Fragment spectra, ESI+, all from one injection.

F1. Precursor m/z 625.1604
177.0553	47 C10H9O3+
178.0572	5
276.9969	6
287.0536	100 C15H11O6+
287.1522	7
288.0593	20
313.0460	6
339.0965	8
339.1371	7 C24H19O2+
-> [M+H]+ of C31H28O14; a weak lead is COc1cc(C=CC(=O)OCC2OC(Oc3cc(O)c4c(=O)cc(-c5ccc(O)c(O)c5)oc4c3)C(O)C(O)C2O)ccc1O or something close to it. Likely class: Flavonoids. Estimated probability 0.51. RT = 8.2 min.
Chance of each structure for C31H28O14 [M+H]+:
- Buddlenoid b, COc1cc(C=CC(=O)OCC2OC(Oc3cc(O)c4c(=O)c(O)c(-c5ccc(O)cc5)oc4c3)C(O)C(O)C2O)ccc1O (10%)
- COc1cc(C=CC(=O)OCC2OC(Oc3cc(O)c4c(=O)cc(-c5ccc(O)c(O)c5)oc4c3)C(O)C(O)C2O)ccc1O (4%)
- not listed (86%)

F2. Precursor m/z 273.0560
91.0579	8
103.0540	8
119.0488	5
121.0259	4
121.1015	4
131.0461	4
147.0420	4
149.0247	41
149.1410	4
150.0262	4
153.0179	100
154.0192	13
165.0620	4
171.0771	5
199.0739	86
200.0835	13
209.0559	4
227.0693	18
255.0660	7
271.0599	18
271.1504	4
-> Reads as metal adduct ion. Estimated probability 0.63. RT = 9.1 min

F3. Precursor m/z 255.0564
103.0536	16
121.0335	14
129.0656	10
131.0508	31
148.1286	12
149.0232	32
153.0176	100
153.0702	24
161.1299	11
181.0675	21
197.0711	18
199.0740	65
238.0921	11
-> Likely calcium adduct ion: CaC10H15O5+. Estimated probability 0.51. RT = 13.6 min

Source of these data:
Organism: Eremophila annosocaulis
Instrument: micrOTOF-Q II
Sample metadata: material: leaf extract; setting: eremean; phylogenetic clade: h12
Project: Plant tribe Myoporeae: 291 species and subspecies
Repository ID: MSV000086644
